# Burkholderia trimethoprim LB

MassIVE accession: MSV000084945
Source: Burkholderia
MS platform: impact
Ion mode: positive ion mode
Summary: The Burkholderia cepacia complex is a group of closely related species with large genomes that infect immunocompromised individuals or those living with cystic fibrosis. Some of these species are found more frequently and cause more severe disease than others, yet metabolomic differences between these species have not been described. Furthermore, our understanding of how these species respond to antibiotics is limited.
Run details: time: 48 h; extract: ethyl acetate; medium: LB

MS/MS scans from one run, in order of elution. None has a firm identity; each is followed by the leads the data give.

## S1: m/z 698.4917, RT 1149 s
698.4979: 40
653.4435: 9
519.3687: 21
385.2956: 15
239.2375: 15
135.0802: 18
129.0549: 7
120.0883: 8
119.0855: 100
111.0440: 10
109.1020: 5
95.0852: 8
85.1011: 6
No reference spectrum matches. No confident formula. Low-mass fragments fit 119.0855 C9H11+, 109.1020 C8H13+, 85.1011 C6H13+.

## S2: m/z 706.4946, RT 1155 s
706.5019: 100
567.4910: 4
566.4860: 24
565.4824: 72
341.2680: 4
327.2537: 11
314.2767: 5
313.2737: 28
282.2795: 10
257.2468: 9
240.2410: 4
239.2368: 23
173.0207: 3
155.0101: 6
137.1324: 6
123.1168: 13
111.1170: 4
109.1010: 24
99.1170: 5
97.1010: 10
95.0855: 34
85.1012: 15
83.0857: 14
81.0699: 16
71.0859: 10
Tentatively CCCCCCCCCCCCCCCC(=O)NCCOP(=O)(O)OCC(COC(=O)CCCCC)OC(=O)CCCCCCCCC or a related isomer (C37H72NO9P, [M+H]+).
Peaks:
- 71.0859 C5H11+
- 81.0699 C6H9+
- 83.0857 C6H11+
- 85.1012 C6H13+
- 95.0855 C7H11+
- 97.1010 C7H13+
- 99.1170 C7H15+
- 109.1010 C8H13+
- 111.1170 C8H15+
- 123.1168 C9H15+
- 137.1324 C10H17+
- 155.0101 C3H8O5P+
- 173.0207 C3H10O6P+
- 239.2368 C16H31O+
- 257.2468 C16H33O2+
- 282.2795 C18H36NO+
- 313.2737 C19H37O3+
- 327.2537 C19H35O4+
- 341.2680 C20H37O4+
- 565.4824 C35H65O5+
- 706.5019 C37H73NO9P+ precursor

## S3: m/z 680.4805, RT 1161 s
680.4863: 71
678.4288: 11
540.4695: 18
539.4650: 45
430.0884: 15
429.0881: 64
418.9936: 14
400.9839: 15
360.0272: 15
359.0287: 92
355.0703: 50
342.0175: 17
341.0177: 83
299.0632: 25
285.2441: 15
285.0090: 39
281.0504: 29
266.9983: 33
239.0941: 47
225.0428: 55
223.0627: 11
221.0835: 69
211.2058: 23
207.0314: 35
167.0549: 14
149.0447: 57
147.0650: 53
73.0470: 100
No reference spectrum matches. No confident formula. Neutral losses: C2H8NO4P to 539.4650.

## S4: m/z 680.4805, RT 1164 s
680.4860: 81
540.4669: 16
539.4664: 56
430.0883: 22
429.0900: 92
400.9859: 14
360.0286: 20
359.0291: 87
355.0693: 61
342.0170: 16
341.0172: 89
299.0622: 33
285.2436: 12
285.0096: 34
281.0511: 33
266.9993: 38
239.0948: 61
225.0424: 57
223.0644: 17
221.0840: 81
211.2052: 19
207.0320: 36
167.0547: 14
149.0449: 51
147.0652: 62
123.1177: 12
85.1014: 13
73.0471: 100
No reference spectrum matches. No confident formula. Low-mass fragments fit 123.1177 C9H15+, 85.1014 C6H13+.

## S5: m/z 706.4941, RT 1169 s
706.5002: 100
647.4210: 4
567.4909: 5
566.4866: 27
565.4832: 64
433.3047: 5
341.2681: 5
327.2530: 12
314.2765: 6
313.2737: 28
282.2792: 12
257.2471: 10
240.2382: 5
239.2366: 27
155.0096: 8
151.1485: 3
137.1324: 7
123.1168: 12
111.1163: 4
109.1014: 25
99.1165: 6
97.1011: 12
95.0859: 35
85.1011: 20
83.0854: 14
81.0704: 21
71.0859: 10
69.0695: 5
Tentatively CCCCCCCCCCCCCCCC(=O)NCCOP(=O)(O)OCC(COC(=O)CCCCC)OC(=O)CCCCCCCCC or a related isomer (C37H72NO9P, [M+H]+).
Peaks:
- 69.0695 C5H9+
- 71.0859 C5H11+
- 81.0704 C6H9+
- 83.0854 C6H11+
- 85.1011 C6H13+
- 95.0859 C7H11+
- 97.1011 C7H13+
- 99.1165 C7H15+
- 109.1014 C8H13+
- 111.1163 C8H15+
- 123.1168 C9H15+
- 137.1324 C10H17+
- 151.1485 C11H19+
- 155.0096 C3H8O5P+
- 239.2366 C16H31O+
- 257.2471 C16H33O2+
- 282.2792 C18H36NO+
- 313.2737 C19H37O3+
- 327.2530 C19H35O4+
- 341.2681 C20H37O4+
- 433.3047 C23H46O5P+
- 565.4832 C35H65O5+
- 706.5002 C37H73NO9P+ precursor

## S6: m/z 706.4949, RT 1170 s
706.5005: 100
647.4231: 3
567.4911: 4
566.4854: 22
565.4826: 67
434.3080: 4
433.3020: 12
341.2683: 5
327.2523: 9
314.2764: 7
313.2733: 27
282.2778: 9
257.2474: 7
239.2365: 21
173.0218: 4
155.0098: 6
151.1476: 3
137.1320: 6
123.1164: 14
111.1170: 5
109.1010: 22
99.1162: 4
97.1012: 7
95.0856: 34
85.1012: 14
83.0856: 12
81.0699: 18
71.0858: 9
Tentatively CCCCCCCCCCCCCCCC(=O)NCCOP(=O)(O)OCC(COC(=O)CCCCC)OC(=O)CCCCCCCCC or a related isomer (C37H72NO9P, [M+H]+). Likely class: Glycerophospholipids.
Peaks:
- 71.0858 C5H11+
- 81.0699 C6H9+
- 83.0856 C6H11+
- 85.1012 C6H13+
- 95.0856 C7H11+
- 97.1012 C7H13+
- 99.1162 C7H15+
- 109.1010 C8H13+
- 111.1170 C8H15+
- 123.1164 C9H15+
- 137.1320 C10H17+
- 151.1476 C11H19+
- 155.0098 C3H8O5P+
- 239.2365 C16H31O+
- 257.2474 C16H33O2+
- 282.2778 C18H36NO+
- 313.2733 C19H37O3+
- 327.2523 C19H35O4+
- 341.2683 C20H37O4+
- 565.4826 C35H65O5+
- 647.4231 C34H64O9P+
- 706.5005 C37H73NO9P+ precursor

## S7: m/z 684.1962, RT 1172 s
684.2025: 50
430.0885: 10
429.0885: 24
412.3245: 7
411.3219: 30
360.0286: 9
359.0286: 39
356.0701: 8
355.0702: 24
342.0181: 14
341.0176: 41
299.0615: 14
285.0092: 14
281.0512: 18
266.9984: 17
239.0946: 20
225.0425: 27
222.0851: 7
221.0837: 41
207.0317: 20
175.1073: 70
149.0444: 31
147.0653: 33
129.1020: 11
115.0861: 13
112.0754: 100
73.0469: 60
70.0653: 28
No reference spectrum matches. No confident formula. Low-mass fragments fit 115.0861 C5H11N2O+, 70.0653 C4H8N+. Possible markers: 70.0653 (proline immonium).

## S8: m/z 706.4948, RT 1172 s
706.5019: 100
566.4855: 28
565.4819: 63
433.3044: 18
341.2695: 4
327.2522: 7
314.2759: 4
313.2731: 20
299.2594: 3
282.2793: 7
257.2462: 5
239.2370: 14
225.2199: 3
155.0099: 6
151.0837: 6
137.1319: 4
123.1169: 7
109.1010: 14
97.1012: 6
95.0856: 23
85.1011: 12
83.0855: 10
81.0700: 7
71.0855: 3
Tentatively CCCCCCCCCCCCCCCC(=O)NCCOP(=O)(O)OCC(COC(=O)CCCCC)OC(=O)CCCCCCCCC or a related isomer (C37H72NO9P, [M+H]+).
Peaks:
- 71.0855 C5H11+
- 81.0700 C6H9+
- 83.0855 C6H11+
- 85.1011 C6H13+
- 95.0856 C7H11+
- 97.1012 C7H13+
- 109.1010 C8H13+
- 123.1169 C9H15+
- 137.1319 C10H17+
- 155.0099 C3H8O5P+
- 225.2199 C15H29O+
- 239.2370 C16H31O+
- 257.2462 C16H33O2+
- 282.2793 C18H36NO+
- 299.2594 C18H35O3+
- 313.2731 C19H37O3+
- 327.2522 C19H35O4+
- 341.2695 C20H37O4+
- 433.3044 C23H46O5P+
- 565.4819 C35H65O5+
- 706.5019 C37H73NO9P+ precursor

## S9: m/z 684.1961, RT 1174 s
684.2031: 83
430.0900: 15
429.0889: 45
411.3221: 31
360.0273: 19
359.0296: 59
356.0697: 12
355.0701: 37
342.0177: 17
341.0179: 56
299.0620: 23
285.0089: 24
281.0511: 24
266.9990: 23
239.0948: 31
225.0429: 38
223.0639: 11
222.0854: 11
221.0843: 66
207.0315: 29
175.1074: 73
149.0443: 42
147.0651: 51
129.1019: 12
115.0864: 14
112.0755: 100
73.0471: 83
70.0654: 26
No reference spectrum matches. No confident formula. Low-mass fragments fit 115.0864 C5H11N2O+, 70.0654 C4H8N+. Possible markers: 70.0654 (proline immonium).

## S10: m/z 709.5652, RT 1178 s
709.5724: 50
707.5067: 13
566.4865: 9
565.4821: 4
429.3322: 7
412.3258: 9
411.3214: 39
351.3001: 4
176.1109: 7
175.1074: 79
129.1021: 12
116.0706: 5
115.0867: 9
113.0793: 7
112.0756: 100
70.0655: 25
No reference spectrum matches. No confident formula. Low-mass fragments fit 115.0867 C5H11N2O+, 70.0655 C4H8N+. Possible markers: 70.0655 (proline immonium).

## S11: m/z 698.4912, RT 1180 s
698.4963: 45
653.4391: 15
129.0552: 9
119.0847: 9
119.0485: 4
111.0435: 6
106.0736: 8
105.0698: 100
Ion formula probably C42H68NO7+. A better scan would help confirm this.
Ranked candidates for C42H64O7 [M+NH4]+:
- CCCCCCCCCCCCCCCCCC(=O)OCC(O)C1OC(c2ccc(C)c(C)c2)OC2COC(c3ccc(C)c(C)c3)OC21 (21%)
- other (79%)
Peaks:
- 105.0698 C8H9+
- 111.0435 C6H7O2+
- 119.0485 C8H7O+
- 119.0847 C9H11+
- 129.0552 C6H9O3+
- 653.4391 C40H61O7+
- 698.4963 C42H68NO7+ precursor

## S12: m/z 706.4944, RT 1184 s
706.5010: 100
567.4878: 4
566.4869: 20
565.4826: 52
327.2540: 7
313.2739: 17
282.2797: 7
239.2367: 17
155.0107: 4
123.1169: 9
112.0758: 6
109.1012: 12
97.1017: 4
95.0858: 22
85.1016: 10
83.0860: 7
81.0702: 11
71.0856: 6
Tentatively CCCCCCCCCCCCCCCC(=O)NCCOP(=O)(O)OCC(COC(=O)CCCCC)OC(=O)CCCCCCCCC or a related isomer (C37H72NO9P, [M+H]+). Likely class: Glycerophospholipids.
Peaks:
- 71.0856 C5H11+
- 81.0702 C6H9+
- 83.0860 C6H11+
- 85.1016 C6H13+
- 95.0858 C7H11+
- 97.1017 C7H13+
- 109.1012 C8H13+
- 112.0758 C6H10NO+
- 123.1169 C9H15+
- 155.0107 C3H8O5P+
- 239.2367 C16H31O+
- 282.2797 C18H36NO+
- 313.2739 C19H37O3+
- 327.2540 C19H35O4+
- 565.4826 C35H65O5+
- 706.5010 C37H73NO9P+ precursor

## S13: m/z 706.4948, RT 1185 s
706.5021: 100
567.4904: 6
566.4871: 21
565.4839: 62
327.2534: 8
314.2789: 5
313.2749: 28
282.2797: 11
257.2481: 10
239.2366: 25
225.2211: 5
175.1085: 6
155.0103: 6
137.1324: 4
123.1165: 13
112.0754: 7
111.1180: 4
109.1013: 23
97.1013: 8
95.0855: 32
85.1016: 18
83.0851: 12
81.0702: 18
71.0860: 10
Tentatively CCCCCCCCCCCCCCCC(=O)NCCOP(=O)(O)OCC(COC(=O)CCCCC)OC(=O)CCCCCCCCC or a related isomer (C37H72NO9P, [M+H]+). Likely class: Glycerophospholipids.
Peaks:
- 71.0860 C5H11+
- 81.0702 C6H9+
- 83.0851 C6H11+
- 85.1016 C6H13+
- 95.0855 C7H11+
- 97.1013 C7H13+
- 109.1013 C8H13+
- 111.1180 C8H15+
- 112.0754 C6H10NO+
- 123.1165 C9H15+
- 137.1324 C10H17+
- 155.0103 C3H8O5P+
- 225.2211 C15H29O+
- 239.2366 C16H31O+
- 257.2481 C16H33O2+
- 282.2797 C18H36NO+
- 313.2749 C19H37O3+
- 327.2534 C19H35O4+
- 565.4839 C35H65O5+
- 706.5021 C37H73NO9P+ precursor

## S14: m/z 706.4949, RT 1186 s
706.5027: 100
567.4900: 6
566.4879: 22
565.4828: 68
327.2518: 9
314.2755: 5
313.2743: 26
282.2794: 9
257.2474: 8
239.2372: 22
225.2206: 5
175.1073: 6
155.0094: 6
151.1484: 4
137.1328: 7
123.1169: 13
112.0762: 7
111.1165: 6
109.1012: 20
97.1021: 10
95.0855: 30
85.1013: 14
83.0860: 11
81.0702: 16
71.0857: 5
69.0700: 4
Tentatively CCCCCCCCCCCCCCCC(=O)NCCOP(=O)(O)OCC(COC(=O)CCCCC)OC(=O)CCCCCCCCC or a related isomer (C37H72NO9P, [M+H]+). Likely class: Glycerophospholipids.
Peaks:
- 69.0700 C5H9+
- 71.0857 C5H11+
- 81.0702 C6H9+
- 83.0860 C6H11+
- 85.1013 C6H13+
- 95.0855 C7H11+
- 97.1021 C7H13+
- 109.1012 C8H13+
- 111.1165 C8H15+
- 112.0762 C6H10NO+
- 123.1169 C9H15+
- 137.1328 C10H17+
- 151.1484 C11H19+
- 155.0094 C3H8O5P+
- 225.2206 C15H29O+
- 239.2372 C16H31O+
- 257.2474 C16H33O2+
- 282.2794 C18H36NO+
- 313.2743 C19H37O3+
- 327.2518 C19H35O4+
- 565.4828 C35H65O5+
- 706.5027 C37H73NO9P+ precursor

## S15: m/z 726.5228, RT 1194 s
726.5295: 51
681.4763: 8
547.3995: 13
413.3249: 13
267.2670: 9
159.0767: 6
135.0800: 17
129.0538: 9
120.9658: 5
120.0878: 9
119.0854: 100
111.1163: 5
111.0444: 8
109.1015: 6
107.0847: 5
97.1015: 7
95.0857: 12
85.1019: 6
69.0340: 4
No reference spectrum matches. No confident formula. Low-mass fragments fit 119.0854 C9H11+, 109.1015 C8H13+, 97.1015 C7H13+, 95.0857 C7H11+, 85.1019 C6H13+.

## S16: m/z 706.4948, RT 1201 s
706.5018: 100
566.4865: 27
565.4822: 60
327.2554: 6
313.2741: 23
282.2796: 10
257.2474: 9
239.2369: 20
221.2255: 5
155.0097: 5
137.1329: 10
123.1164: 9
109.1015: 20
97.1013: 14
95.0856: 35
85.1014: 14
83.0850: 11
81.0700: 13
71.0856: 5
Tentatively CCCCCCCCCCCCCCCC(=O)NCCOP(=O)(O)OCC(COC(=O)CCCCC)OC(=O)CCCCCCCCC or a related isomer (C37H72NO9P, [M+H]+).
Peaks:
- 71.0856 C5H11+
- 81.0700 C6H9+
- 83.0850 C6H11+
- 85.1014 C6H13+
- 95.0856 C7H11+
- 97.1013 C7H13+
- 109.1015 C8H13+
- 123.1164 C9H15+
- 137.1329 C10H17+
- 155.0097 C3H8O5P+
- 221.2255 C16H29+
- 239.2369 C16H31O+
- 257.2474 C16H33O2+
- 282.2796 C18H36NO+
- 313.2741 C19H37O3+
- 565.4822 C35H65O5+
- 706.5018 C37H73NO9P+ precursor

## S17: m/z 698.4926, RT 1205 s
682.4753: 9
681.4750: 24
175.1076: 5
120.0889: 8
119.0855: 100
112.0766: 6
Ion C42H68NO7+, likely [M+NH4]+ of C42H64O7; structure open.
Ranked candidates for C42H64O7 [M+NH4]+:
- CCCCCCCCCCCCCCCCCC(=O)OCC(O)C1OC(c2ccc(C)c(C)c2)OC2COC(c3ccc(C)c(C)c3)OC21 (33%)
- other (67%)
Peaks:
- 119.0855 C9H11+
- 681.4750 C42H65O7+

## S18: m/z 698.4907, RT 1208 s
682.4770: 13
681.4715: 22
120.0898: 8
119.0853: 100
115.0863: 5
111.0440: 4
Ion C42H68NO7+, likely [M+NH4]+ of C42H64O7; structure open.
Ranked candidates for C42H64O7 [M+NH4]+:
- CCCCCCCCCCCCCCCCCC(=O)OCC(O)C1OC(c2ccc(C)c(C)c2)OC2COC(c3ccc(C)c(C)c3)OC21 (33%)
- other (67%)
Peaks:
- 111.0440 C6H7O2+
- 119.0853 C9H11+
- 681.4715 C42H65O7+

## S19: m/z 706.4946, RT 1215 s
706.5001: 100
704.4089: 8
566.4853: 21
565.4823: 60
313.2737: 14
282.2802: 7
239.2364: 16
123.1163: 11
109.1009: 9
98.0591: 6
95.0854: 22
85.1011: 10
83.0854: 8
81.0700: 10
Tentatively CCCCCCCCCCCCCCCC(=O)NCCOP(=O)(O)OCC(COC(=O)CCCCC)OC(=O)CCCCCCCCC or a related isomer (C37H72NO9P, [M+H]+). Likely class: Glycerophospholipids.
Peaks:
- 81.0700 C6H9+
- 83.0854 C6H11+
- 85.1011 C6H13+
- 95.0854 C7H11+
- 98.0591 C5H8NO+
- 109.1009 C8H13+
- 123.1163 C9H15+
- 239.2364 C16H31O+
- 282.2802 C18H36NO+
- 313.2737 C19H37O3+
- 565.4823 C35H65O5+
- 706.5001 C37H73NO9P+ precursor
